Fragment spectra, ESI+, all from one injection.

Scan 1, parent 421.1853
95.086 20 C7H11+
107.086 23 C8H11+
119.086 18 C9H11+
121.101 20
133.101 17
157.101 18 C12H13+
159.117 17 C12H15+
357.170 22 C21H25O5+ (loss of CH2O2 + H2O)
403.171 33
421.184 100 C22H29O8+ precursor
What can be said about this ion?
Ion formula probably C22H29O8+. Estimated probability 0.79. tR 6.5 min.

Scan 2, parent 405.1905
100.076 26
105.070 12 C8H9+
107.086 9 C8H11+
109.065 10 C7H9O+
119.086 9 C9H11+
145.101 9
341.175 13 C21H25O4+ (loss of CH2O2 + H2O)
369.170 13 C22H25O5+ (loss of 2 H2O)
387.180 20 C22H27O6+ (loss of H2O)
405.189 100 C22H29O7+ precursor
Annotation?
C22H29O7+; most likely C22H28O7 as [M+H]+. No structure assigned. Estimated probability 0.84. tR 6.5 min.

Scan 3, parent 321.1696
107.086 20 C8H11+
117.102 28
159.117 19 C12H15+
171.117 20 C13H15+
243.138 21 C16H19O2+ (loss of C2H6O3)
257.154 36 C17H21O2+ (loss of CH2O2 + H2O)
275.165 25 C17H23O3+ (loss of CH2O2)
285.149 31 C18H21O3+ (loss of 2 H2O)
303.160 46 C18H23O4+ (loss of H2O)
321.169 100 C18H25O5+ precursor
What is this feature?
C18H25O5+; most likely C18H24O5 as [M+H]+. No structure assigned. Estimated probability 0.88. tR 6.6 min.

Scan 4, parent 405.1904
95.049 9 C6H7O+
107.086 11 C8H11+
119.086 12 C9H11+
133.101 10
323.165 10 C21H23O3+ (loss of CH6O4)
341.175 17 C21H25O4+ (loss of CH2O2 + H2O)
359.186 9 C21H27O5+ (loss of CH2O2)
369.170 12 C22H25O5+ (loss of 2 H2O)
387.178 22
405.190 100 C22H29O7+ precursor
What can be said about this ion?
C22H29O7+; most likely C22H28O7 as [M+H]+. No structure assigned. Estimated probability 0.89. tR 6.6 min.

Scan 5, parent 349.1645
119.086 17 C9H11+
243.138 19 C16H19O2+
257.154 20 C17H21O2+ (loss of C2H4O4)
285.149 29 C18H21O3+ (loss of CH2O2 + H2O)
303.159 23 C18H23O4+ (loss of CH2O2)
313.144 18 C19H21O4+ (loss of 2 H2O)
313.180 20
331.154 39 C19H23O5+ (loss of H2O)
331.191 27
349.163 100 C19H25O6+ precursor
Identity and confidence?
C19H25O6+; most likely C19H24O6 as [M+H]+. No structure assigned. Estimated probability 0.87. tR 6.6 min.

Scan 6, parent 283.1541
107.086 82 C8H11+
121.101 67
125.096 83 C8H13O+
181.086 69 C10H13O3+
205.122 76 C13H17O2+ (loss of C2H6O3)
219.138 89 C14H19O2+ (loss of CH2O2 + H2O)
223.132 83
247.132 79 C15H19O3+ (loss of 2 H2O)
265.144 100 C15H21O4+ (loss of H2O)
265.180 84
Annotation?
C15H23O5+; most likely C15H22O5 as [M+H]+. No structure assigned. Estimated probability 0.72. tR 6.7 min.
Chance of each structure for C15H22O5 [M+H]+: artemisinin, CC1CCC2C(C)C(=O)OC3OC4(C)CCC1C32OO4: 15% | CC1CCC2C(C)C(=O)OC23C2OOC(C)(CCC13)O2: 5% | CC1CCC2CC(=O)OC3(C)OC4(C)CCC1C23OO4: 5% | CC1CCC2C(C)(C=O)OC3OC4(C)CCC1C32OO4: 4% | CC1C2(O)CC34CC(=O)OC3(CC(O)C4C)C1(C)CO2: 3% | something else: 68%

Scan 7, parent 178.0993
81.070 5 C6H9+ (loss of C2H8ClNO)
83.086 46 C6H11+ (loss of C2H6ClNO)
86.060 10 C4H8NO+ (loss of C4H9Cl)
97.101 67 C7H13+ (loss of CH4ClNO)
100.076 7 C5H10NO+ (loss of C3H7Cl)
100.112 10 C6H14N+ (loss of C2H3ClO)
107.086 11
125.096 32
142.123 8 C8H16NO+ (loss of HCl)
178.100 100 C8H17ClNO+ precursor
What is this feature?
Tentatively 8-chlorooctanamide, NC(=O)CCCCCCCCl (C8H16ClNO, [M+H]+). Estimated probability 0.64. tR 6.7 min.
Chance of each structure for C8H16ClNO [M+H]+: 8-chlorooctanamide, NC(=O)CCCCCCCCl: 64% | something else: 36%

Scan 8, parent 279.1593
145.101 30
159.117 29 C12H15+
173.133 34 C13H17+
215.143 33 C15H19O+ (loss of CH2O2 + H2O)
219.057 91
219.138 46 C14H19O2+ (loss of C2H4O2)
233.153 32 C15H21O2+ (loss of CH2O2)
243.138 37 C16H19O2+ (loss of 2 H2O)
261.149 63 C16H21O3+ (loss of H2O)
279.157 100 C16H23O4+ precursor
Identity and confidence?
C16H23O4+; most likely C16H22O4 as [M+H]+. No structure assigned. Estimated probability 0.96. tR 6.7 min.

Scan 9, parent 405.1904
97.065 11 C6H9O+
105.070 12 C8H9+
107.086 11 C8H11+
109.065 14 C7H9O+
133.101 10
135.080 10 C9H11O+
171.117 10 C13H15+
341.175 14 C21H25O4+ (loss of CH2O2 + H2O)
387.179 24 C22H27O6+ (loss of H2O)
405.189 100 C22H29O7+ precursor
Best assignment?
C22H29O7+; most likely C22H28O7 as [M+H]+. No structure assigned. Estimated probability 0.88. tR 6.9 min.

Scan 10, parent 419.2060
81.070 14 C6H9+
107.086 18 C8H11+
109.065 17 C7H9O+
119.086 16 C9H11+
121.101 15
135.081 16 C9H11O+
157.101 14 C12H13+
355.191 18 C22H27O4+ (loss of CH2O2 + H2O)
401.199 22
419.205 100 C23H31O7+ precursor
Best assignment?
Ion formula C23H31O7+; adduct and structure open. Estimated probability 0.96. tR 6.9 min.

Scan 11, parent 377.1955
107.086 14 C8H11+
119.086 15 C9H11+
145.101 15
313.144 13 C19H21O4+ (loss of C2H8O2)
313.180 14 C20H25O3+ (loss of CH2O2 + H2O)
331.154 15 C19H23O5+ (loss of C2H6O)
341.175 17 C21H25O4+ (loss of 2 H2O)
359.148 33
359.186 21 C21H27O5+ (loss of H2O)
377.195 100 C21H29O6+ precursor
Annotation?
C21H29O6+; most likely C21H28O6 as [M+H]+. No structure assigned. Estimated probability 0.91. tR 6.9 min.

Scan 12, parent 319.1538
145.101 16
157.101 15 C12H13+
159.117 16 C12H15+
171.117 19 C13H15+
255.138 19 C17H19O2+ (loss of CH2O2 + H2O)
273.149 24 C17H21O3+ (loss of CH2O2)
283.170 22
301.144 28 C18H21O4+ (loss of H2O)
301.180 39
319.153 100 C18H23O5+ precursor
What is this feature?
Ion formula C18H23O5+; adduct and structure open. Estimated probability 1.00. tR 6.9 min.

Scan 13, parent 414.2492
83.049 39 C5H7O+
95.049 35 C6H7O+
95.086 29 C7H11+
109.065 30 C7H9O+
125.060 41 C7H9O2+
143.070 47 C7H11O3+
165.091 66 C10H13O2+
183.102 100 C10H15O3+
199.144 40
201.112 38 C10H17O4+
What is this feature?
C21H36NO7+; most likely C21H35NO7 as [M+H]+. No structure assigned. Estimated probability 0.89. tR 6.9 min.

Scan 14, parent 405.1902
95.086 12 C7H11+
100.076 33
107.086 14 C8H11+
109.065 12 C7H9O+
119.086 11 C9H11+
173.096 12 C12H13O+
341.175 16 C21H25O4+ (loss of CH2O2 + H2O)
377.073 23
387.178 21
405.189 100 C22H29O7+ precursor
Identity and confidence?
C22H29O7+; most likely C22H28O7 as [M+H]+. No structure assigned. Estimated probability 0.83. tR 7.0 min.

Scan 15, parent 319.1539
145.101 21
157.101 19 C12H13+
171.117 22 C13H15+
213.128 18 C15H17O+
255.139 20 C17H19O2+ (loss of CH2O2 + H2O)
273.149 24 C17H21O3+ (loss of CH2O2)
283.169 21
301.144 35 C18H21O4+ (loss of H2O)
301.180 39
319.153 100 C18H23O5+ precursor
What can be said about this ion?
Ion formula C18H23O5+; adduct and structure open. Estimated probability 1.00. tR 7.1 min.

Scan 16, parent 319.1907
119.086 40 C9H11+
145.101 42
171.117 45 C13H15+
213.128 41 C15H17O+
255.138 48 C17H19O2+ (loss of C2H8O2)
273.149 55 C17H21O3+ (loss of C2H6O)
283.169 44 C19H23O2+ (loss of 2 H2O)
301.144 75
301.180 72 C19H25O3+ (loss of H2O)
319.190 100 C19H27O4+ precursor
Best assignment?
Ion formula C19H27O4+; adduct and structure open. Estimated probability 1.00. tR 7.1 min.

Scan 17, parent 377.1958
95.086 12 C7H11+
107.086 14 C8H11+
119.086 13 C9H11+
133.101 13
157.101 14 C12H13+
313.181 17 C20H25O3+ (loss of CH2O2 + H2O)
341.175 14 C21H25O4+ (loss of 2 H2O)
359.148 16
359.186 31 C21H27O5+ (loss of H2O)
377.195 100 C21H29O6+ precursor
Best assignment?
C21H29O6+; most likely C21H28O6 as [M+H]+. No structure assigned. Estimated probability 0.88. tR 7.2 min.

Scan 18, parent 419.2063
95.049 15 C6H7O+
105.070 17 C8H9+
107.086 18 C8H11+
109.065 15 C7H9O+
119.086 16 C9H11+
145.101 17
233.154 16 C15H21O2+
355.190 17 C22H27O4+ (loss of CH2O2 + H2O)
401.195 21
419.205 100 C23H31O7+ precursor
Annotation?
Ion formula C23H31O7+; adduct and structure open. Estimated probability 0.99. tR 7.2 min.

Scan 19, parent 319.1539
119.086 15 C9H11+
145.101 19
157.101 20 C12H13+
171.117 16 C13H15+
273.149 20 C17H21O3+ (loss of CH2O2)
273.185 21
283.170 20
301.144 19 C18H21O4+ (loss of H2O)
301.180 38
319.153 100 C18H23O5+ precursor
What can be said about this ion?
Ion formula C18H23O5+; adduct and structure open. Estimated probability 1.00. tR 7.3 min.

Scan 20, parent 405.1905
81.070 10 C6H9+
95.086 11 C7H11+
105.070 12 C8H9+
107.086 13 C8H11+
119.086 10 C9H11+
157.102 11 C12H13+
171.117 10 C13H15+
341.175 14 C21H25O4+ (loss of CH2O2 + H2O)
387.177 20
405.190 100 C22H29O7+ precursor
Annotation?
C22H29O7+; most likely C22H28O7 as [M+H]+. No structure assigned. Estimated probability 0.87. tR 7.3 min.

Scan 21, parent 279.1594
119.086 28 C9H11+
145.101 30
159.117 33 C12H15+
173.133 32 C13H17+
219.057 100
219.138 29 C14H19O2+ (loss of C2H4O2)
233.154 35 C15H21O2+ (loss of CH2O2)
243.138 29 C16H19O2+ (loss of 2 H2O)
261.149 52 C16H21O3+ (loss of H2O)
279.159 85 C16H23O4+ precursor
What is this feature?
C16H23O4+; most likely C16H22O4 as [M+H]+. No structure assigned. Estimated probability 0.96. tR 7.3 min.

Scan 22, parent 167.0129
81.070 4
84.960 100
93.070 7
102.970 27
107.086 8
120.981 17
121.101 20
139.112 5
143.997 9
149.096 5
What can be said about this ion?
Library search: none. No formula scored well. tR 7.3 min.

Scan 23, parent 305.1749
107.086 18 C8H11+
109.065 21 C7H9O+
123.042 21
159.117 18 C12H15+
173.096 18 C12H13O+
245.154 21 C16H21O2+ (loss of C2H4O2)
259.170 20 C17H23O2+ (loss of CH2O2)
269.154 18 C18H21O2+ (loss of 2 H2O)
287.165 45 C18H23O3+ (loss of H2O)
305.174 100 C18H25O4+ precursor
What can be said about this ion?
Ion formula probably C18H25O4+. Estimated probability 0.77. tR 7.4 min.

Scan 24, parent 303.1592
107.086 19 C8H11+
119.085 18 C9H11+
145.101 20
157.101 17 C12H13+
183.117 17 C14H15+
243.136 18
257.154 28 C17H21O2+ (loss of CH2O2)
285.149 26 C18H21O3+ (loss of H2O)
285.185 32
303.158 100 C18H23O4+ precursor
What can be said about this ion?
Ion formula C18H23O4+; adduct and structure open. Estimated probability 1.00. tR 7.4 min.

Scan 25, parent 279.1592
133.101 17
145.101 17
159.117 19 C12H15+
173.133 19 C13H17+
219.057 72
219.138 21 C14H19O2+ (loss of C2H4O2)
233.154 22 C15H21O2+ (loss of CH2O2)
243.138 17 C16H19O2+ (loss of 2 H2O)
261.148 36 C16H21O3+ (loss of H2O)
279.157 100 C16H23O4+ precursor
Best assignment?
C16H23O4+; most likely C16H22O4 as [M+H]+. No structure assigned. Estimated probability 0.96. tR 7.4 min.

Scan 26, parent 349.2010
107.086 24 C8H11+
119.086 22 C9H11+
151.076 23 C9H11O2+
161.096 22 C11H13O+
285.149 22 C18H21O3+ (loss of C2H8O2)
285.185 25 C19H25O2+ (loss of CH2O2 + H2O)
313.180 31 C20H25O3+ (loss of 2 H2O)
331.154 30
331.191 53 C20H27O4+ (loss of H2O)
349.200 100 C20H29O5+ precursor
Which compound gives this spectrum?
C20H29O5+; most likely C20H28O5 as [M+H]+. No structure assigned. Estimated probability 0.88. tR 7.5 min.

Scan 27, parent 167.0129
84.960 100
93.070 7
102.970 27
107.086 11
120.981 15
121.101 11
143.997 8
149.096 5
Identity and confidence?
Reads as inorganic or metal-containing ion. Estimated probability 0.80. tR 7.6 min.

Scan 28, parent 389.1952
95.086 9 C7H11+
107.086 12 C8H11+
119.086 11 C9H11+
145.101 11
157.101 10 C12H13+
297.186 9 C20H25O2+ (loss of C2H4O4)
353.174 10
353.212 9
371.185 20 C22H27O5+ (loss of H2O)
389.194 100 C22H29O6+ precursor
What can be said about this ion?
C22H29O6+; most likely C22H28O6 as [M+H]+. No structure assigned. Estimated probability 0.77. tR 7.6 min.

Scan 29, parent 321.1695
107.086 12 C8H11+
109.065 13 C7H9O+
119.086 12 C9H11+
133.101 12
257.154 15 C17H21O2+ (loss of CH2O2 + H2O)
275.164 14 C17H23O3+ (loss of CH2O2)
285.185 13
303.159 24 C18H23O4+ (loss of H2O)
303.196 15
321.168 100 C18H25O5+ precursor
Identity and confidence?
C18H25O5+; most likely C18H24O5 as [M+H]+. No structure assigned. Estimated probability 0.90. tR 7.7 min.

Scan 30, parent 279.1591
145.101 17
159.117 20 C12H15+
173.133 20 C13H17+
201.128 16 C14H17O+ (loss of C2H6O3)
215.143 18 C15H19O+ (loss of CH2O2 + H2O)
219.057 81
219.138 31 C14H19O2+ (loss of C2H4O2)
233.154 22 C15H21O2+ (loss of CH2O2)
261.148 41 C16H21O3+ (loss of H2O)
279.158 100 C16H23O4+ precursor
Identity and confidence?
C16H23O4+; most likely C16H22O4 as [M+H]+. No structure assigned. Estimated probability 0.88. tR 7.7 min.

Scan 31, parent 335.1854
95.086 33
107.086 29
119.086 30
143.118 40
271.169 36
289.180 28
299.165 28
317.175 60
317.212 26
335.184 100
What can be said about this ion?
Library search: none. No formula scored well. Neutral losses: H2O to 317.175, 2 H2O to 299.165, CH2O2 to 289.180, CH2O2 + H2O to 271.169. Small ions: 143.118 C7H15N2O+, 119.086 C9H11+, 107.086 C8H11+, 95.086 C7H11+. tR 7.7 min.

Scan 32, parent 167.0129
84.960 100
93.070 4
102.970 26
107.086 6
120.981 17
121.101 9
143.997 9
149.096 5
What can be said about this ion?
Reads as inorganic or metal-containing ion. Estimated probability 0.80. tR 7.8 min.

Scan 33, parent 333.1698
105.070 17 C8H9+
107.086 22 C8H11+
119.086 20 C9H11+
133.101 18
145.101 19
171.117 18 C13H15+
287.165 28 C18H23O3+ (loss of CH2O2)
315.159 30 C19H23O4+ (loss of H2O)
315.196 34
333.168 100 C19H25O5+ precursor
Identity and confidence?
Ion formula C19H25O5+; adduct and structure open. Estimated probability 1.00. tR 7.9 min.

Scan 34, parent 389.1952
105.070 10 C8H9+
107.086 10 C8H11+
109.065 9 C7H9O+
119.086 10 C9H11+
121.101 9
145.102 10
157.102 9 C12H13+
325.181 9 C21H25O3+ (loss of CH2O2 + H2O)
371.184 17
389.194 100 C22H29O6+ precursor
Identity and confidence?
Ion formula C22H29O6+; adduct and structure open. Estimated probability 1.00. tR 7.9 min.

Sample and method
Source given for the study: environmental samples
Acquired on: Q Exactive
Preparation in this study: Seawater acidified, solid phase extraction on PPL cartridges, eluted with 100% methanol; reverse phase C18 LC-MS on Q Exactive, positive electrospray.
Extract: solid phase extraction (PPL), methanol
Material: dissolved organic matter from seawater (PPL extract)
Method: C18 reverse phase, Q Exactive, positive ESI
Data set: Lab ETNP 2017 and 2018
Keywords: DOM, marine metabolomes
